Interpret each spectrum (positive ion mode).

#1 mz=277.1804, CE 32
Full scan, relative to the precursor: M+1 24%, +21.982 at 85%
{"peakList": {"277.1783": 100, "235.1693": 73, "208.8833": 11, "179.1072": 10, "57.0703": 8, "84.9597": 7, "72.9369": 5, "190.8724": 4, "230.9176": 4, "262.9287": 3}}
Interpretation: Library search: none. Formula candidates: C17H25O3+ 0.47. Neutral losses: C2H2O to 235.1693. By mass alone: 57.0703 C4H9+. tR 836 s.

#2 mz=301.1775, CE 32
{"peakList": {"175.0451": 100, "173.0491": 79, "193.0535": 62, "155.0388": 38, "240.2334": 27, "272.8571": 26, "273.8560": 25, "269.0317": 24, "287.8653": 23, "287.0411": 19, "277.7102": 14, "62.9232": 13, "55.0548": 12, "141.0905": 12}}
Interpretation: Best ion formula, uncertain: C17H26NaO3+. Another ion of the same compound would help confirm this. Much of the strong signal is not assigned to this ion. The spectrum may be mixed. tR 836 s.

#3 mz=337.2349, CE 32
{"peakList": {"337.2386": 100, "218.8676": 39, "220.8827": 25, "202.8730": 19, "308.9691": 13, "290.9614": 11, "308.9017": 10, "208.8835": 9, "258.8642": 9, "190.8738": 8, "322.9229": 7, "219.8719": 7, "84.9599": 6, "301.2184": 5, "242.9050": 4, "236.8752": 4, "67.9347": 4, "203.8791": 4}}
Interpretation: Best ion formula, uncertain: C18H34NaO4+. Another ion of the same compound would help confirm this. The spectrum may be mixed. tR 835 s.

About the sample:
Mass spectrometer: Thermo Q Exactive HF-X Orbitrap
This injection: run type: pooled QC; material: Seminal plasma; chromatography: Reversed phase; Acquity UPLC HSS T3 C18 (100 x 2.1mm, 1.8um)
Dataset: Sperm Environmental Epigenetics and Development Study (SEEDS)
